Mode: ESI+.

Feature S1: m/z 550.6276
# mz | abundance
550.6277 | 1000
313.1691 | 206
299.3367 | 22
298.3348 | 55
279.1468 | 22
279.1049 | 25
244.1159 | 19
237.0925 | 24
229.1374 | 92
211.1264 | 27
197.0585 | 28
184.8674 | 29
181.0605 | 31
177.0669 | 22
Reads as inorganic or metal-containing ion. A better scan would help confirm this. Retention time: 7.4 min.

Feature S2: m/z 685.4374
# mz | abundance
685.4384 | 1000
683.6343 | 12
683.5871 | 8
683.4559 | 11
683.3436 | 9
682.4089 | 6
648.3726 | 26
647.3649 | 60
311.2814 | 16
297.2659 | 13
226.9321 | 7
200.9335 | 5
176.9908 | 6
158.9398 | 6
Best ion formula, uncertain: C42H63NaO4P+. This ion alone may not settle the call. Retention time: 7.8 min.

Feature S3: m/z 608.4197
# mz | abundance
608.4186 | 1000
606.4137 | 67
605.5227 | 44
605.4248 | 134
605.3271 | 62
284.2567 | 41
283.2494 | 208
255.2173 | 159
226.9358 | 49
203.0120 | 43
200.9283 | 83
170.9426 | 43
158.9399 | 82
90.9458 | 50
Best ion formula, uncertain: C31H64NO6P2+. A better scan would help confirm this. Retention time: 8.0 min.

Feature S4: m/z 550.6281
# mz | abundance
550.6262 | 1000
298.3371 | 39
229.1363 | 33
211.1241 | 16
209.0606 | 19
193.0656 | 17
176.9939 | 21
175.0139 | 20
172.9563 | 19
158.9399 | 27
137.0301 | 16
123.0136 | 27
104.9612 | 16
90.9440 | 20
Reads as inorganic or metal-containing ion. A better scan would help confirm this. Retention time: 8.2 min.

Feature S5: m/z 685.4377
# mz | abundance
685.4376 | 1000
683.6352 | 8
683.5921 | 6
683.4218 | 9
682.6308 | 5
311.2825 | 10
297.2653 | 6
Ion formula C42H63NaO4P+; adduct and structure open. This ion alone may not settle the call. Retention time: 8.2 min.

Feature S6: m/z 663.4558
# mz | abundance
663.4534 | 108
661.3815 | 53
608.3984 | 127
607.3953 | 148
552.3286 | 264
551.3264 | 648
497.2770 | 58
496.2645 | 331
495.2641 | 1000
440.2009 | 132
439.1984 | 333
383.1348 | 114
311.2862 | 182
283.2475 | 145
[M+H]+ of C42H63O4P, probably Tris(2,4-di-tert-butylphenyl)phosphate, CC(C)(C)c1ccc(OP(=O)(Oc2ccc(C(C)(C)C)cc2C(C)(C)C)Oc2ccc(C(C)(C)C)cc2C(C)(C)C)c(C(C)(C)C)c1. Retention time: 8.4 min.

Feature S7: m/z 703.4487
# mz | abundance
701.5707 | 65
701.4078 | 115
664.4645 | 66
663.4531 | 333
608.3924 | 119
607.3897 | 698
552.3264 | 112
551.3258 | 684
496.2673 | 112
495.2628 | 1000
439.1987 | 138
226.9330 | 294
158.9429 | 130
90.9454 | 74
Best ion formula, uncertain: C42H65NaO5P+. Retention time: 8.5 min.
Peak assignments: 551.3258 C32H49NaO4P+; 495.2628 C28H41NaO4P+

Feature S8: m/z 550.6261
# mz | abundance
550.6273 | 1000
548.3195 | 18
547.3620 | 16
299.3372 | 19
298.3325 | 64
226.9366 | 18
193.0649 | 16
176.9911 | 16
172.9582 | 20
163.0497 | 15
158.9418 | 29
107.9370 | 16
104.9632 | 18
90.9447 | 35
Reads as inorganic or metal-containing ion. A better scan would help confirm this. Retention time: 8.6 min.

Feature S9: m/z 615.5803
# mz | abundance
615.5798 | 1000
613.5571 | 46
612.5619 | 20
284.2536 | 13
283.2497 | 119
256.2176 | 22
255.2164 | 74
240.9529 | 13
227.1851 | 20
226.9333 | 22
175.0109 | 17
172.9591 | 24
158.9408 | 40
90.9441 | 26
Best ion formula, uncertain: C38H76N2NaO2+. A better scan would help confirm this. Retention time: 8.8 min.

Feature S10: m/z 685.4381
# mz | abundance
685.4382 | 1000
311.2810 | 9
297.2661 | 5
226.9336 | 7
Ion formula C42H63NaO4P+; adduct and structure open. This ion alone may not settle the call. Retention time: 8.9 min.

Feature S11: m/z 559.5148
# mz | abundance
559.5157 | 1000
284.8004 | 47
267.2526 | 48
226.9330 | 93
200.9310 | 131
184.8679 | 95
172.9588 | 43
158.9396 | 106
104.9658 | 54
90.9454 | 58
Reads as inorganic or metal-containing ion. Retention time: 9.2 min.

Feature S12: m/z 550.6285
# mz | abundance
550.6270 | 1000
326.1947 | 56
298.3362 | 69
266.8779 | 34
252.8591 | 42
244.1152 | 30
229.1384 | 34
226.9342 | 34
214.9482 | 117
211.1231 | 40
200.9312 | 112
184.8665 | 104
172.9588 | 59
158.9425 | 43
Reads as inorganic or metal-containing ion. A better scan would help confirm this. Retention time: 9.2 min.

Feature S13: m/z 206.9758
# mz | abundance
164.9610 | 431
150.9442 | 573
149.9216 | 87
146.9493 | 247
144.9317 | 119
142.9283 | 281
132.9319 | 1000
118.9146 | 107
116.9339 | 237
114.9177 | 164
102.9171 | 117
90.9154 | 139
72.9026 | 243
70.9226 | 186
Reads as inorganic or metal-containing ion. Retention time: 9.5 min.

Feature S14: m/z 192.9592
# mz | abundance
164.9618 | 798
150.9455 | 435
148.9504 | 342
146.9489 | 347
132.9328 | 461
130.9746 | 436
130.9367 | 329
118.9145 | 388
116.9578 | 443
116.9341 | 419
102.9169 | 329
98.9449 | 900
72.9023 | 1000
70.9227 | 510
Reads as inorganic or metal-containing ion. Retention time: 9.5 min.

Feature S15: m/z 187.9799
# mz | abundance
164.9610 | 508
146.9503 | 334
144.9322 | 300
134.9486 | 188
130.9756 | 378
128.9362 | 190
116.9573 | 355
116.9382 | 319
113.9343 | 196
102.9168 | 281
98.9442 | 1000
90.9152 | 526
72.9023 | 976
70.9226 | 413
Reads as inorganic or metal-containing ion. Retention time: 9.5 min.

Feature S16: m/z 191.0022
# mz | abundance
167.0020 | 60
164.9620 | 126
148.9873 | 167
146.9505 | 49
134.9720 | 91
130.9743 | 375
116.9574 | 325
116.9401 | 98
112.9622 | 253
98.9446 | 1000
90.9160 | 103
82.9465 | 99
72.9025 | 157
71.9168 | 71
Reads as inorganic or metal-containing ion. Retention time: 9.5 min.

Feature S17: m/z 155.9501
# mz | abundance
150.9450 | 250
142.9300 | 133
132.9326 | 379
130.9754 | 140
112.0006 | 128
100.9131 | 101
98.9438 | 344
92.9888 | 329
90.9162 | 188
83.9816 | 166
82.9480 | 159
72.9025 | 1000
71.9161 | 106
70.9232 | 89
Reads as inorganic or metal-containing ion. Retention time: 9.6 min.

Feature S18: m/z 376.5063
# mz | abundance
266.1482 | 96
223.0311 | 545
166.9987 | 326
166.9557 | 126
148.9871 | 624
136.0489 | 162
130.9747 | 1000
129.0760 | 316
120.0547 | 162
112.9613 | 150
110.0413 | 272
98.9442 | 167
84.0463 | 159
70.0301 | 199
Reads as inorganic or metal-containing ion. A better scan would help confirm this. Retention time: 9.6 min.

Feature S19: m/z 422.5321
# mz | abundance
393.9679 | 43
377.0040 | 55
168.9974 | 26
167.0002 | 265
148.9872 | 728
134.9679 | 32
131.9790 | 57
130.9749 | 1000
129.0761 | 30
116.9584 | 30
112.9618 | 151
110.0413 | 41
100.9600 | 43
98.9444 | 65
Reads as inorganic or metal-containing ion. Retention time: 9.7 min.

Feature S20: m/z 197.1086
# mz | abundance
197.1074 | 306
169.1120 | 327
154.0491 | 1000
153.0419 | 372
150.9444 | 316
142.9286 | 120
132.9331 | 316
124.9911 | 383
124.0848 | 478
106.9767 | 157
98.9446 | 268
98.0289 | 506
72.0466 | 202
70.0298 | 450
Reads as inorganic or metal-containing ion. A better scan would help confirm this. Retention time: 9.8 min.

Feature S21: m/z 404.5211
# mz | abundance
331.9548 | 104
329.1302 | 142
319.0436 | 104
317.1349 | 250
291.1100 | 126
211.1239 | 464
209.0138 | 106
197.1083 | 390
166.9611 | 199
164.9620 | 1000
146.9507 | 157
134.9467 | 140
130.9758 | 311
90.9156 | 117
Reads as inorganic or metal-containing ion. A better scan would help confirm this. Retention time: 10.0 min.

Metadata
Source: Propionibacterium sp.
Acquired on: impact HD
Study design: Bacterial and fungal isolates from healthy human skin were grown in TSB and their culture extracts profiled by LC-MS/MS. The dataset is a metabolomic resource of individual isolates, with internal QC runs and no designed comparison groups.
Sample metadata: medium: TSB; extract: SPE HLB, 100% MeOH elution; material: culture extract of skin isolate; setting: human skin isolate
Title: Human Skin Microbiome Isolates
